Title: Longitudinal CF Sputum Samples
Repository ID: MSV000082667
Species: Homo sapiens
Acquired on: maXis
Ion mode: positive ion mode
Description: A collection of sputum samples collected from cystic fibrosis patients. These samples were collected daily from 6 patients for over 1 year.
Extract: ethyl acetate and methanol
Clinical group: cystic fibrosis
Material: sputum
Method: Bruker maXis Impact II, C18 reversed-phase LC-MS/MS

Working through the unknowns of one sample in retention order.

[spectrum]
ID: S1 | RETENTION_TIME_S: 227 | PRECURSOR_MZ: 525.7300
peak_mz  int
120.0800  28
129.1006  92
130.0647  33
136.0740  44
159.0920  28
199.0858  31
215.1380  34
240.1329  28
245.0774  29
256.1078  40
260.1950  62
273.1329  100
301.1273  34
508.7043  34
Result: Neutral losses: NH3 to 508.7043. Low-mass fragments fit 130.0647 C9H8N+, 120.0800 C8H10N+. Commonly read as 130.0647 (indole methylene), 120.0800 (phenylalanine immonium), though other structures fit.

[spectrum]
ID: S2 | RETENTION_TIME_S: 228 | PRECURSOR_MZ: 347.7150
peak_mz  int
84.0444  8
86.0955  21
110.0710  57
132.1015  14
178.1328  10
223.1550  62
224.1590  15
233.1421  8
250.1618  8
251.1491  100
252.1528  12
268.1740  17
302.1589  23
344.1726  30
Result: Low-mass fragments fit 132.1015 C6H14NO2+, 110.0710 C5H8N3+, 84.0444 C4H6NO+. Commonly read as 110.0710 (histidine immonium), though other structures fit.

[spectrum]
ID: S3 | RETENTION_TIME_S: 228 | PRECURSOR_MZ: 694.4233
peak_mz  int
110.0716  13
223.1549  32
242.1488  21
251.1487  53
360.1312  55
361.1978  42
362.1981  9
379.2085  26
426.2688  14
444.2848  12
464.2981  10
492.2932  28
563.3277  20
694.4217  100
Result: C32H56N9O8+; most likely C32H55N9O8 as [M+H]+. No structure assigned.
Assigned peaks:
694.4217 = precursor
563.3277 = C26H43N8O6+ (loss of C6H13NO2)
444.2848 = C25H38N3O4+
379.2085 = C17H27N6O4+
362.1981 = C9H28N7O8+
361.1978 = C17H25N6O3+
360.1312 = C17H14N9O+
242.1488 = C11H20N3O3+
223.1549 = C11H19N4O+
110.0716 = C5H8N3+

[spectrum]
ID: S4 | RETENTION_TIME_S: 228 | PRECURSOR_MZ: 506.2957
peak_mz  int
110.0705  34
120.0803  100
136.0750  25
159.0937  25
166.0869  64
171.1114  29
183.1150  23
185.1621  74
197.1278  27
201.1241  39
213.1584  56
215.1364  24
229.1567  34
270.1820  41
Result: C25H40N5O6+; most likely C25H39N5O6 as [M+H]+. No structure assigned. Likely class: Polypeptides. This scan alone may not settle the call.
Assigned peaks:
229.1567 = C14H19N3+•
213.1584 = C11H21N2O2+
197.1278 = C10H17N2O2+
136.0750 = C8H10NO+
120.0803 = C8H10N+
110.0705 = C5H8N3+

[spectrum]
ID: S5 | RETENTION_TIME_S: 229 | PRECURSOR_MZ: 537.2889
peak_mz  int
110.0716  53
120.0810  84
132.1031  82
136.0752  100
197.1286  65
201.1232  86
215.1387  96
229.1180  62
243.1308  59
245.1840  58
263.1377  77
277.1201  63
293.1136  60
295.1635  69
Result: Best ion formula, uncertain: C26H41N4O8+. This scan alone may not settle the call.
Assigned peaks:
295.1635 = C15H23N2O4+
293.1136 = C14H17N2O5+
277.1201 = C17H15N3O+•
263.1377 = C14H19N2O3+
229.1180 = C10H17N2O4+
215.1387 = C10H19N2O3+
201.1232 = C9H17N2O3+
197.1286 = C10H17N2O2+
136.0752 = C8H10NO+
120.0810 = C8H10N+
110.0716 = C5H8N3+

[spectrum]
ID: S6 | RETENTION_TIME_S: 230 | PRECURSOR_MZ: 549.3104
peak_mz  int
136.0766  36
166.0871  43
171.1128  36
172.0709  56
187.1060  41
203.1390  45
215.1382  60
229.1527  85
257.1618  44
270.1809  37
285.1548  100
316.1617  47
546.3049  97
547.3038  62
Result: Low-mass fragments fit 172.0709 C6H10N3O3+, 171.1128 C8H15N2O2+.

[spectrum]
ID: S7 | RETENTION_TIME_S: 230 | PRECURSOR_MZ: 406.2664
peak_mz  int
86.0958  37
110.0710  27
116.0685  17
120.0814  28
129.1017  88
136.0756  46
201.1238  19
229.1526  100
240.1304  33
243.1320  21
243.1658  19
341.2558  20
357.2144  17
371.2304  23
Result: Neutral losses: H2O + NH3 to 371.2304. Low-mass fragments fit 136.0756 C8H10NO+, 129.1017 C6H13N2O+, 110.0710 C5H8N3+, 86.0958 C5H12N+. Commonly read as 136.0756 (tyrosine immonium), 110.0710 (histidine immonium), 86.0958 (leucine or isoleucine immonium), though other structures fit.

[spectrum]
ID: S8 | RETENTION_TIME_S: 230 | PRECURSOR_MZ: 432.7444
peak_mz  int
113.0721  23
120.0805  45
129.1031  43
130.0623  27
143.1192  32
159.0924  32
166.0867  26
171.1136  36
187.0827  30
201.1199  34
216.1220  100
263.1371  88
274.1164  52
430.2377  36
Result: Low-mass fragments fit 120.0805 C8H10N+. Commonly read as 120.0805 (phenylalanine immonium), though other structures fit.

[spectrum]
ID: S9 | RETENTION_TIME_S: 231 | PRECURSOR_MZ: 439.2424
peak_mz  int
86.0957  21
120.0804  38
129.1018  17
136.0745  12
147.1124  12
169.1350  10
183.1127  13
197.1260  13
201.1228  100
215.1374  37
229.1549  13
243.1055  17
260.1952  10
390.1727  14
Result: Best ion formula, uncertain: C22H35N2O7+. This scan alone may not settle the call.
Assigned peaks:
229.1549 = C11H21N2O3+
201.1228 = C9H17N2O3+
183.1127 = C9H15N2O2+
147.1124 = C6H15N2O2+
136.0745 = C8H10NO+
129.1018 = C6H13N2O+
120.0804 = C8H10N+
86.0957 = C5H12N+

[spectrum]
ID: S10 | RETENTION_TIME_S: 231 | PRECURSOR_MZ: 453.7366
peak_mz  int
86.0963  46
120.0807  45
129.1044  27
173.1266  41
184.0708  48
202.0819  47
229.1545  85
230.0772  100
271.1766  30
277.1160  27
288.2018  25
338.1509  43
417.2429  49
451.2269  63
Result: Low-mass fragments fit 120.0807 C8H10N+, 86.0963 C5H12N+. Commonly read as 120.0807 (phenylalanine immonium), though other structures fit.

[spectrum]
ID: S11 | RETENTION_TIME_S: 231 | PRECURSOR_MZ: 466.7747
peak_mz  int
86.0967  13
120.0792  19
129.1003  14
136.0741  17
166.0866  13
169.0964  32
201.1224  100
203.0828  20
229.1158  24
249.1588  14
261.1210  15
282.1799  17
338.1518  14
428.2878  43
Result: Low-mass fragments fit 86.0967 C5H12N+.

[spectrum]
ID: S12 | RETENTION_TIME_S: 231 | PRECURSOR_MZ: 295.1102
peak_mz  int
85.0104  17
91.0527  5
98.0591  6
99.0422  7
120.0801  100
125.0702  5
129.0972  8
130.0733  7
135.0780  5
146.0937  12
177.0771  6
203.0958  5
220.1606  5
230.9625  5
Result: Formula candidates: C14H19N2O3S+ (score 0.12, explains 43%). Low-mass fragments fit 120.0801 C8H10N+. Commonly read as 120.0801 (phenylalanine immonium), though other structures fit.

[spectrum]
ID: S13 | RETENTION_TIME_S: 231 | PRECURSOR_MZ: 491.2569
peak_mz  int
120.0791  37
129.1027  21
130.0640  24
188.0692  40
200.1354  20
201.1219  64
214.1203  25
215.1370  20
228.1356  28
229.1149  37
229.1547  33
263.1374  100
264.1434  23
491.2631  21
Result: Unknown.

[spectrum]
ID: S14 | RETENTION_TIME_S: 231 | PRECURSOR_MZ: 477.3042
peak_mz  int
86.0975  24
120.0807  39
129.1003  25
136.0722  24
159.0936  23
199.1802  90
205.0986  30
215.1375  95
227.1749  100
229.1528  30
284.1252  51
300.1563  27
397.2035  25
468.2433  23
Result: Low-mass fragments fit 120.0807 C8H10N+. Commonly read as 120.0807 (phenylalanine immonium), though other structures fit.

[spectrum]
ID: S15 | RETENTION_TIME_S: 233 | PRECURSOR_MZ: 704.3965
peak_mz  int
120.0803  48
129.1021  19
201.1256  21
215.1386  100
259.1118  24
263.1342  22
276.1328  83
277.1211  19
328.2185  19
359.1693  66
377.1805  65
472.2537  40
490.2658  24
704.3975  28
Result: Best ion formula, uncertain: C34H54N7O9+.
Assigned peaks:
704.3975 = precursor
490.2658 = C24H36N5O6+
328.2185 = C11H30N5O6+
277.1211 = C19H17O2+
276.1328 = C14H18N3O3+
263.1342 = C9H19N4O5+
259.1118 = C19H15O+
215.1386 = C10H19N2O3+
201.1256 = C12H15N3+•
129.1021 = C6H13N2O+
120.0803 = C8H10N+

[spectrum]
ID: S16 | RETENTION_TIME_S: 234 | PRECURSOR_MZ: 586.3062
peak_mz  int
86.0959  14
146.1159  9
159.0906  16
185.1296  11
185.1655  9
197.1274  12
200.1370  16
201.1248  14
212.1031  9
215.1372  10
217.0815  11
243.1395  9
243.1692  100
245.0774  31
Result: Best ion formula, uncertain: C26H44N5O10+.
Assigned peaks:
243.1692 = C12H23N2O3+
217.0815 = C8H13N2O5+
212.1031 = C9H14N3O3+
201.1248 = C12H15N3+•
197.1274 = C10H17N2O2+
159.0906 = C10H11N2+
86.0959 = C5H12N+

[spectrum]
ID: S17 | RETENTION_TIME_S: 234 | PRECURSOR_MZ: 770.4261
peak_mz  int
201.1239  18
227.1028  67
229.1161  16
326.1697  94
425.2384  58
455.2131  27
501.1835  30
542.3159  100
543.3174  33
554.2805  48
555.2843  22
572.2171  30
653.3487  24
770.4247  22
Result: C35H60N7O12+; most likely C35H59N7O12 as [M+H]+. No structure assigned.
Assigned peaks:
770.4247 = precursor
653.3487 = C30H49N6O10+ (loss of C5H11NO2)
572.2171 = C23H34N5O12+ (loss of C12H26N2)
554.2805 = C25H40N5O9+
455.2131 = C20H31N4O8+
326.1697 = C15H24N3O5+
229.1161 = C8H15N5O3+•

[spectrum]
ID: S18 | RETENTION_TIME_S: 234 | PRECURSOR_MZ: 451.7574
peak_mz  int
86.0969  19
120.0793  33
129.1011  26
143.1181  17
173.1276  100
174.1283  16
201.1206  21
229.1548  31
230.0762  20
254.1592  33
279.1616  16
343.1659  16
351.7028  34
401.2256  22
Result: Low-mass fragments fit 143.1181 C7H15N2O+.

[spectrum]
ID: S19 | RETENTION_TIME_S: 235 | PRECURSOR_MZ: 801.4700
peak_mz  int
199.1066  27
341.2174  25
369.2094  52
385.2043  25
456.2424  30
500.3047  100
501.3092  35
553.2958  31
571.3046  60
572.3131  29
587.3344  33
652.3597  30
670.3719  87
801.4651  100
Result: Best ion formula, uncertain: C36H65N8O12+.
Assigned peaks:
801.4651 = precursor
652.3597 = C27H52N6O12+•
587.3344 = C21H47N8O11+
572.3131 = C22H46N5O12+
199.1066 = C9H15N2O3+

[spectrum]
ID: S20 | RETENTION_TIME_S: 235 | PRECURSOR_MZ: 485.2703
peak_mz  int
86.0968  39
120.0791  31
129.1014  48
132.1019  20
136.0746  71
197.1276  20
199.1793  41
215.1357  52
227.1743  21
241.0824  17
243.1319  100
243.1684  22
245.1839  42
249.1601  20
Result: Best ion formula, uncertain: C21H37N6O7+. The call may need more than this one scan.
Assigned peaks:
249.1601 = C14H21N2O2+
243.1319 = C9H17N5O3+•
241.0824 = C11H9N6O+
227.1743 = C12H23N2O2+
199.1793 = C11H23N2O+
197.1276 = C10H17N2O2+
136.0746 = C8H10NO+
132.1019 = C6H14NO2+
129.1014 = C6H13N2O+
86.0968 = C5H12N+

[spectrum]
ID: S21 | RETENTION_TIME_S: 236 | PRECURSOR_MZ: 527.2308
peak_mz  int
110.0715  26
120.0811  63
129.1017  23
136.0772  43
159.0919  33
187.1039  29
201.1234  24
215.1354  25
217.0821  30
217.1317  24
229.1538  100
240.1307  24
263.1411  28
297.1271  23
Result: Low-mass fragments fit 159.0919 C10H11N2+, 129.1017 C6H13N2O+, 120.0811 C8H10N+. Commonly read as 159.0919 (tryptophan immonium), 120.0811 (phenylalanine immonium), though other structures fit.

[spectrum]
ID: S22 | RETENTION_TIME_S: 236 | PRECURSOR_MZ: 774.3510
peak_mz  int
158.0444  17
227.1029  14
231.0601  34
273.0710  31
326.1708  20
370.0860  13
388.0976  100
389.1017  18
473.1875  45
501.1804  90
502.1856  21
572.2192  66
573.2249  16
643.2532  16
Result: Low-mass fragments fit 158.0444 C6H8NO4+.

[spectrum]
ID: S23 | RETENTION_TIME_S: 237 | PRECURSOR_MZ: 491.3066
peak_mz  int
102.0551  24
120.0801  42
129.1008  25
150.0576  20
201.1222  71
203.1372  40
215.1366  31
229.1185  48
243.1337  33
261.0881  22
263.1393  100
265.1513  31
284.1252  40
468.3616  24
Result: Low-mass fragments fit 120.0801 C8H10N+, 102.0551 C4H8NO2+. Commonly read as 120.0801 (phenylalanine immonium), though other structures fit.

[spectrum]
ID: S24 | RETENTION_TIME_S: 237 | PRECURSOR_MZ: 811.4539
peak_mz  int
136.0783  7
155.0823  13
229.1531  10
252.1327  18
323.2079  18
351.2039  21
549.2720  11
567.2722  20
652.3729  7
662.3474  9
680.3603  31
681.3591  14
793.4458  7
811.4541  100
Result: Best ion formula, uncertain: C37H63N8O12+.
Assigned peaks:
811.4541 = precursor
793.4458 = C37H61N8O11+ (loss of H2O)
662.3474 = C31H48N7O9+ (loss of C6H15NO3)
567.2722 = C20H39N8O11+
549.2720 = C21H39N7O10+•
351.2039 = C18H23N8+
323.2079 = C16H27N4O3+

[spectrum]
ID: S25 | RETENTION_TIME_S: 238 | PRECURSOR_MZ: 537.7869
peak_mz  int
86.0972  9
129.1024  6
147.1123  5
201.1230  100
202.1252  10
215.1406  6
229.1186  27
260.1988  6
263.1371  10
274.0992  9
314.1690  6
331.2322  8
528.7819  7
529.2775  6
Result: Low-mass fragments fit 147.1123 C6H15N2O2+, 129.1024 C6H13N2O+.

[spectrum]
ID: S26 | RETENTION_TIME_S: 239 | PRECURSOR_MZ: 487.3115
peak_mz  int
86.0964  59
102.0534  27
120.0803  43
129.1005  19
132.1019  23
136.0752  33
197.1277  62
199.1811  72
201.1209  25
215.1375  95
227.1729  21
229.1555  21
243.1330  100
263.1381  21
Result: C23H43N4O7+; most likely C23H42N4O7 as [M+H]+. No structure assigned. This scan alone may not settle the call.
Assigned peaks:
263.1381 = C14H19N2O3+
243.1330 = C11H19N2O4+
197.1277 = C10H17N2O2+
136.0752 = C8H10NO+
132.1019 = C6H14NO2+
120.0803 = C8H10N+
86.0964 = C5H12N+

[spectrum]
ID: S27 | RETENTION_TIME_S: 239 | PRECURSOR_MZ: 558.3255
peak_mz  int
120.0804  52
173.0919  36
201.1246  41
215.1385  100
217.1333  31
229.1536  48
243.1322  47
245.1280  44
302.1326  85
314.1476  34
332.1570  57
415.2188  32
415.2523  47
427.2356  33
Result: Low-mass fragments fit 173.0919 C7H13N2O3+, 120.0804 C8H10N+. Commonly read as 120.0804 (phenylalanine immonium), though other structures fit.

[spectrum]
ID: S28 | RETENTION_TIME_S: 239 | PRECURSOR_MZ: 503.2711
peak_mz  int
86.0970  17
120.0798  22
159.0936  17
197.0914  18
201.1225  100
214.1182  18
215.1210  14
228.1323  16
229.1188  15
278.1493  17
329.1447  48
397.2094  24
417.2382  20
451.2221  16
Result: Not annotated.

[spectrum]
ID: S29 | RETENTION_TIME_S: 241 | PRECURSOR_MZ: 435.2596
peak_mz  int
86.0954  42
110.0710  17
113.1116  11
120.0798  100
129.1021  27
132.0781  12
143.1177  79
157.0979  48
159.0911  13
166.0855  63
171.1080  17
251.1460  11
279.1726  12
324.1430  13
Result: Best ion formula, uncertain: C22H35N4O5+. Likely class: Polypeptides.
Assigned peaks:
324.1430 = C14H20N4O5+•
279.1726 = C20H23O+ (loss of C2H12N4O4)
166.0855 = C9H12NO2+
159.0911 = C10H11N2+
143.1177 = C7H15N2O+
129.1021 = C6H13N2O+
120.0798 = C8H10N+
110.0710 = C5H8N3+
86.0954 = C5H12N+
